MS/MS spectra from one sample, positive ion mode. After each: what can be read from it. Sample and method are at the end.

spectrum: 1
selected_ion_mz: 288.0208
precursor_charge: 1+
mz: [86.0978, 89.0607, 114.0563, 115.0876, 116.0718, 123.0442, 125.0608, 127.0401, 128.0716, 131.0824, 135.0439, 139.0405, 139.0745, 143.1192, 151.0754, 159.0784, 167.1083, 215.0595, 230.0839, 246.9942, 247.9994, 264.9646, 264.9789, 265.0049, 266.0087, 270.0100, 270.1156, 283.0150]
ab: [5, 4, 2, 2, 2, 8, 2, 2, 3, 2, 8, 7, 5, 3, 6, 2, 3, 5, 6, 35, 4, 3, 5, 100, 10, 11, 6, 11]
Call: Neutral losses: H2O to 270.0100. No formula scored well. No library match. Elutes at 54 s.

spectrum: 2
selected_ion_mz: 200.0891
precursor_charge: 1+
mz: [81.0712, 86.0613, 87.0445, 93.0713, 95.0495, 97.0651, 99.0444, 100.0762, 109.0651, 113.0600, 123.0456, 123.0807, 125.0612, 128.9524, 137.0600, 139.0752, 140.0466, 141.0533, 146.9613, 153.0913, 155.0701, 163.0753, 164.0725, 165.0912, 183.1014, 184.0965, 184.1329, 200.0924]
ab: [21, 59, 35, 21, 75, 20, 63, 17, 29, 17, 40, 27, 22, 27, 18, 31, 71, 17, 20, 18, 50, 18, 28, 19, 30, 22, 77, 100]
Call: Small ions: 100.0762 C5H10NO+, 87.0445 C4H7O2+. No formula scored well. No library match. Elutes at 55 s.

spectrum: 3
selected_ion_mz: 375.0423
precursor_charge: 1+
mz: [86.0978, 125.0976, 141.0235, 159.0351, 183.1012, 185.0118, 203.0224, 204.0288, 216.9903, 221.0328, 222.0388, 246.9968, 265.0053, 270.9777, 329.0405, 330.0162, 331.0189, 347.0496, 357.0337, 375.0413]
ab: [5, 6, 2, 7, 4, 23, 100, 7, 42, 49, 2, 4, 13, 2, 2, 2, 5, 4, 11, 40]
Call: Neutral losses: H2O to 357.0337. Tentative formulas, best first: C12H15N4O6S2+ 0.51. Top candidate: [M+H]+ of C12H14N4O6S2. Under C12H15N4O6S2+: peaks explained: 357.0337 C12H13N4O5S2+, 265.0053 C6H9N4O4S2+, 185.0118 C4H9O6S+, 183.1012 C10H15O3+. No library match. Elutes at 55 s.

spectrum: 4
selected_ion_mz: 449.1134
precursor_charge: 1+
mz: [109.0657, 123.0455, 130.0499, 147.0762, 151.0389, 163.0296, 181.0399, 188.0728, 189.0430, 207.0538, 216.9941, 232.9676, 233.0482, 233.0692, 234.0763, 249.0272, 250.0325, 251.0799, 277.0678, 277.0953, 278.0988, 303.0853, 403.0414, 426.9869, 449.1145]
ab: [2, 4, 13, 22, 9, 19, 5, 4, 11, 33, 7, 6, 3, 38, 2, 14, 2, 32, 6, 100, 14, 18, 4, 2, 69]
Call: Small ions: 147.0762 C5H11N2O3+, 130.0499 C5H8NO3+. No formula scored well. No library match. Elutes at 60 s.

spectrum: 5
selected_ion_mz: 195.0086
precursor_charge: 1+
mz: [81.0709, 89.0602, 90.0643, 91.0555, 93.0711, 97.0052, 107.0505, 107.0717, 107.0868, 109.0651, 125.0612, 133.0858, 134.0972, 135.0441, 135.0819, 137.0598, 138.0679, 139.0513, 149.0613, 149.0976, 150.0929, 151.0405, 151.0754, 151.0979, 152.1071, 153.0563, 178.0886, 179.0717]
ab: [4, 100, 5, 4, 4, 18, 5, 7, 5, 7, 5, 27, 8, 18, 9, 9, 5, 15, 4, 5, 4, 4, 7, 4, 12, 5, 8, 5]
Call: No formula scored well. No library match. Elutes at 61 s.

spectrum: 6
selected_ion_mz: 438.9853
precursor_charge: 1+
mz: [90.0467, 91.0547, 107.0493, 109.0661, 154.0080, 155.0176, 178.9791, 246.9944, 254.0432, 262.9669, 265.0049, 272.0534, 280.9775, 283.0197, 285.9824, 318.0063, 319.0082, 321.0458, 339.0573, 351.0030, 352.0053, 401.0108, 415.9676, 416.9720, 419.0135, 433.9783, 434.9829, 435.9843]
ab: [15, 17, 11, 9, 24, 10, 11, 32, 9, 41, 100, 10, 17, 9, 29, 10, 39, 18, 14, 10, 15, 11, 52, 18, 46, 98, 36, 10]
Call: Small ions: 107.0493 C7H7O+, 91.0547 C7H7+. Commonly read as 91.0547 (benzyl or tropylium), though other structures fit. No formula scored well. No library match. Elutes at 63 s.

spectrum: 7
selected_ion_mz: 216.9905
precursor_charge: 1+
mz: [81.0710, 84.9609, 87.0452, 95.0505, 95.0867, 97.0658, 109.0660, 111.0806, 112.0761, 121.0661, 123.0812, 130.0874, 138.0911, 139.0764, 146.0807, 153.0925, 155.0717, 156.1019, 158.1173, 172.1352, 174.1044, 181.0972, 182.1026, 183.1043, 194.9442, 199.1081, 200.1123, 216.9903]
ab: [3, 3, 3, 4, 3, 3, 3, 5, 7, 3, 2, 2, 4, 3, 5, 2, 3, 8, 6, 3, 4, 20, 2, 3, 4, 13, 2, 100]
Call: No formula scored well. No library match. Elutes at 64 s.

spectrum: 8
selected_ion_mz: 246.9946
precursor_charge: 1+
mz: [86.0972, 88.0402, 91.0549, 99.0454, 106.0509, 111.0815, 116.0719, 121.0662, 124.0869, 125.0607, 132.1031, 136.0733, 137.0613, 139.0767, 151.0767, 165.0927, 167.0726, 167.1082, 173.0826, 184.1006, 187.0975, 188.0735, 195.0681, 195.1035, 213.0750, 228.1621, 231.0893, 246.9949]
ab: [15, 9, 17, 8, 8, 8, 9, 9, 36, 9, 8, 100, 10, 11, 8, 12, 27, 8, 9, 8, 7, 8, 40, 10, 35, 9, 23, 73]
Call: No formula scored well. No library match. Elutes at 64 s.

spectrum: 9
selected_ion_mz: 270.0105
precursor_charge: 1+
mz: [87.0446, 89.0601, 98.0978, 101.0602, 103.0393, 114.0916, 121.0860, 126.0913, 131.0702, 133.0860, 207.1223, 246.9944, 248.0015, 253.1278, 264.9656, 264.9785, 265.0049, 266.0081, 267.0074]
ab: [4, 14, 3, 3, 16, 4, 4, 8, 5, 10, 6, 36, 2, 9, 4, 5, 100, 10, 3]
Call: No formula scored well. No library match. Elutes at 69 s.

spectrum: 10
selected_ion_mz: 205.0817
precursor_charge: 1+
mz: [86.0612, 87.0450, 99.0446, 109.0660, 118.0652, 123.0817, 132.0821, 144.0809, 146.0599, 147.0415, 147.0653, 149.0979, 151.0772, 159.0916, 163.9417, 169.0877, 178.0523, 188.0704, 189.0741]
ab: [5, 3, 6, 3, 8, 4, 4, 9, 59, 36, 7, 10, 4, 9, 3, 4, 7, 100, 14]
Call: Ion formula probably C10H14NaO3+. Some main peaks are unassigned, so the spectrum may be mixed. Elutes at 79 s.

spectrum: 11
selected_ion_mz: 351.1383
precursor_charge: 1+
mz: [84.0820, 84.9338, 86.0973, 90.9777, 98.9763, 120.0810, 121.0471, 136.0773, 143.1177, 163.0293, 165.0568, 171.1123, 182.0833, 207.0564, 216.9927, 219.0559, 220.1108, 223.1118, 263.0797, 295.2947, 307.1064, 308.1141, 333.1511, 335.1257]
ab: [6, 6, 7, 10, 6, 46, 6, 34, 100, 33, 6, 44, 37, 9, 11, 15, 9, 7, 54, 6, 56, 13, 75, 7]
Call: Small ions: 120.0810 C8H10N+, 86.0973 C5H12N+. Commonly read as 120.0810 (phenylalanine immonium), though other structures fit. No formula scored well. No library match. Elutes at 84 s.

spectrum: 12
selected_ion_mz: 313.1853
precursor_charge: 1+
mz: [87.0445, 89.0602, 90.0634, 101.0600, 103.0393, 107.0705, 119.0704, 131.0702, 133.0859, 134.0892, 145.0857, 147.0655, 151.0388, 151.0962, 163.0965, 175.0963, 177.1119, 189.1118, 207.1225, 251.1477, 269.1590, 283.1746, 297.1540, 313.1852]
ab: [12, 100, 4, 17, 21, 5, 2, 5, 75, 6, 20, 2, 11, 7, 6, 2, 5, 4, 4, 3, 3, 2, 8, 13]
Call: Ion formula probably C13H29O8+. Elutes at 96 s.
Peak assignments: m/z 313.1852 C13H29O8+ (precursor); m/z 297.1540 C12H25O8+ (CH4 lost); m/z 177.1119 C8H17O4+; m/z 163.0965 C7H15O4+; m/z 151.0962 C6H15O4+; m/z 151.0388 C8H7O3+; m/z 145.0857 C7H13O3+; m/z 131.0702 C6H11O3+; m/z 107.0705 C4H11O3+; m/z 103.0393 C4H7O3+; m/z 101.0600 C5H9O2+; m/z 89.0602 C4H9O2+; m/z 87.0445 C4H7O2+

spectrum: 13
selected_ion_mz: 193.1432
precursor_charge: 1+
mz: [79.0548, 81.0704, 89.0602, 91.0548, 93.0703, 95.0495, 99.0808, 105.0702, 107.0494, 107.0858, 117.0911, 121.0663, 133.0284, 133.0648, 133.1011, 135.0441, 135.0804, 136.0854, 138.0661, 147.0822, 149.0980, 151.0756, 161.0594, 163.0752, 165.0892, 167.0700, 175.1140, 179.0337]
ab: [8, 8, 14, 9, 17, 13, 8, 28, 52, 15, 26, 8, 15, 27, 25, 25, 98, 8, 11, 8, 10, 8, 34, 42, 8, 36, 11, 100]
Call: Likely formula C9H20O4 ([M+H]+, ion C9H21O4+). Some main peaks are unassigned, so the spectrum may be mixed. Elutes at 111 s.

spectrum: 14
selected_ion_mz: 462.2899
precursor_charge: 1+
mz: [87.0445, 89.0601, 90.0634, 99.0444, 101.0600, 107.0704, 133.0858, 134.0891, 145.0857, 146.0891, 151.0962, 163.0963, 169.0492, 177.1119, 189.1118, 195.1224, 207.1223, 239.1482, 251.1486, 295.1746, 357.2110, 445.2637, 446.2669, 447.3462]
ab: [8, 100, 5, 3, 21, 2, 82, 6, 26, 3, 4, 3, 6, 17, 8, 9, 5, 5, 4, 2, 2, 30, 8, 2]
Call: [M+NH4]+ of C19H40O11; a weak lead is OCCOCCOCCOCCOCCOCCOCCOCCOCCOCO or something close to it. Elutes at 121 s.
Ranked candidates for C19H40O11 [M+NH4]+: OCCOCCOCCOCCOCCOCCOCCOCCOCC(O)CO (in silico) 0.08; OCCOCCOCCOCCOCCOCCOCCOCCOCCOCO 0.03; not listed 0.89
Peak assignments: m/z 445.2637 C19H41O11+ (NH3 lost); m/z 239.1482 C10H23O6+; m/z 207.1223 C9H19O5+; m/z 195.1224 C8H19O5+; m/z 189.1118 C9H17O4+; m/z 177.1119 C8H17O4+; m/z 169.0492 C8H9O4+; m/z 145.0857 C7H13O3+; m/z 101.0600 C5H9O2+; m/z 89.0601 C4H9O2+; m/z 87.0445 C4H7O2+

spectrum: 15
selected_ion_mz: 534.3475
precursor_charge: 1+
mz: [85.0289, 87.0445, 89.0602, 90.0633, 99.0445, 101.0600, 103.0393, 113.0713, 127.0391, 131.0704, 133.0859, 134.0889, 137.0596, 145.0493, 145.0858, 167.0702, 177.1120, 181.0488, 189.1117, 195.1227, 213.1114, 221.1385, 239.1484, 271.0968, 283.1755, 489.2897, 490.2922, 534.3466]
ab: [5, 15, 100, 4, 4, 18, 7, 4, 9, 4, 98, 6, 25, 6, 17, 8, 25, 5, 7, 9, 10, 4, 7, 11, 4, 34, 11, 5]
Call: Likely formula C23H48O12 ([M+NH4]+, ion C23H52NO12+). Elutes at 131 s.
Ranked candidates for C23H48O12 [M+NH4]+: COCCOCCOCCOCCOCCOCCOCCOCCOCCOCCOCCO 0.17; CC(O)COCCOCCOCCOCCOCCOCCOCCOCCOCCOCCO 0.08; not listed 0.75
Peak assignments: m/z 534.3466 C23H52NO12+ (precursor); m/z 489.2897 C21H45O12+ (C2H7N lost); m/z 283.1755 C12H27O7+; m/z 239.1484 C10H23O6+; m/z 213.1114 C11H17O4+; m/z 195.1227 C8H19O5+; m/z 189.1117 C9H17O4+; m/z 181.0488 C9H9O4+; m/z 177.1120 C8H17O4+; m/z 167.0702 C9H11O3+; m/z 145.0858 C7H13O3+; m/z 145.0493 C6H9O4+; m/z 137.0596 C8H9O2+; m/z 127.0391 C6H7O3+; m/z 103.0393 C4H7O3+; m/z 101.0600 C5H9O2+; m/z 89.0602 C4H9O2+; m/z 87.0445 C4H7O2+; m/z 85.0289 C4H5O2+

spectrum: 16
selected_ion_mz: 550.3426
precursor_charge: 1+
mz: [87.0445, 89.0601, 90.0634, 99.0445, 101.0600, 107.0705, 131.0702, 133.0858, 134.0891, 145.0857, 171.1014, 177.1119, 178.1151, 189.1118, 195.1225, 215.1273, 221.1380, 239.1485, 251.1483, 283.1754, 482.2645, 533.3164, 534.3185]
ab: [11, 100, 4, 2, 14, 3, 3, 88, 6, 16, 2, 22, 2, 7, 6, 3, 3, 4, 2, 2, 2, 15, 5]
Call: [M+NH4]+ of C23H48O13; a weak lead is OCCOCCOCCOCC(COCCOCCO)(COCCOCCO)COCCOCCO or something close to it. Elutes at 135 s.
Peak assignments: m/z 533.3164 C23H49O13+ (NH3 lost); m/z 239.1485 C10H23O6+; m/z 195.1225 C8H19O5+; m/z 189.1118 C9H17O4+; m/z 177.1119 C8H17O4+; m/z 145.0857 C7H13O3+; m/z 101.0600 C5H9O2+; m/z 89.0601 C4H9O2+; m/z 87.0445 C4H7O2+

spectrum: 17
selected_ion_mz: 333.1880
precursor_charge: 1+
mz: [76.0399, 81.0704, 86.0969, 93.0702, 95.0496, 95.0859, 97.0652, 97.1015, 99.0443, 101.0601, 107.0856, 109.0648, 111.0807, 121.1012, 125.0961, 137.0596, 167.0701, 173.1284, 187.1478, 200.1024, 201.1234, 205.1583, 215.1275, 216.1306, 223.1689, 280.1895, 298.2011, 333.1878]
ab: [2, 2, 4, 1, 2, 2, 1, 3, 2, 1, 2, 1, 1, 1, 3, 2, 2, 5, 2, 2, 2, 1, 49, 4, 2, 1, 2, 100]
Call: Likely formula C14H30O7 ([M+Na]+, ion C14H30NaO7+). Another ion of the same compound would help confirm this. Elutes at 138 s.
Peak assignments: m/z 333.1878 C14H30NaO7+ (precursor); m/z 215.1275 C11H19O4+; m/z 167.0701 C9H11O3+; m/z 125.0961 C8H13O+; m/z 99.0443 C5H7O2+; m/z 97.1015 C7H13+; m/z 95.0859 C7H11+

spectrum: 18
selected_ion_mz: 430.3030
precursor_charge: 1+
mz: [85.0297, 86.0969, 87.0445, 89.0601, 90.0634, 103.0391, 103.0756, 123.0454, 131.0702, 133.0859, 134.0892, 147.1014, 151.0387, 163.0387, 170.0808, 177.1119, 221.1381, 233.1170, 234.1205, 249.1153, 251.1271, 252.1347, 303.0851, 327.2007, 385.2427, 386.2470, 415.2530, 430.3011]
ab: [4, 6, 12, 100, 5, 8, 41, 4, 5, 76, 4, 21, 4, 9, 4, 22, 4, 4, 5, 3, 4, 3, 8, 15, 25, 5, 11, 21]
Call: Small ions: 103.0756 C5H11O2+, 103.0391 C4H7O3+, 89.0601 C4H9O2+, 87.0445 C4H7O2+, 86.0969 C5H12N+. Commonly read as 89.0601 (polyethylene glycol unit), though other structures fit. No formula scored well. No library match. Elutes at 139 s.

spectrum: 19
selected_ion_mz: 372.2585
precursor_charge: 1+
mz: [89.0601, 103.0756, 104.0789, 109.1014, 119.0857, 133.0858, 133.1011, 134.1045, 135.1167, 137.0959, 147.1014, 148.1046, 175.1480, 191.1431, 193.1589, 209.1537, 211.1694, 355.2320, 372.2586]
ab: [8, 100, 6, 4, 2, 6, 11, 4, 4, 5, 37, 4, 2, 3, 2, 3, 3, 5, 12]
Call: [M+NH4]+ of C16H34O8, probably COCCOCCOCCOCCOCCOCCOCCOC. Likely class: Organooxygen compounds. Elutes at 151 s.
Ranked candidates for C16H34O8 [M+NH4]+: COCCOCCOCCOCCOCCOCCOCCOC 0.78; not listed 0.22
Peak assignments: m/z 372.2586 C16H38NO8+ (precursor); m/z 355.2320 C16H35O8+ (NH3 lost); m/z 147.1014 C7H15O3+; m/z 137.0959 C9H13O+; m/z 135.1167 C10H15+; m/z 103.0756 C5H11O2+; m/z 89.0601 C4H9O2+

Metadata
Source given for the study: environmental samples
Instrument: Q Exactive
Sample: extract: 50% ethanol swab; material: surface swab; setting: roommates apartment
Title: MS Human Habitat Group 4
Tags: Room, floor, furniture, environment
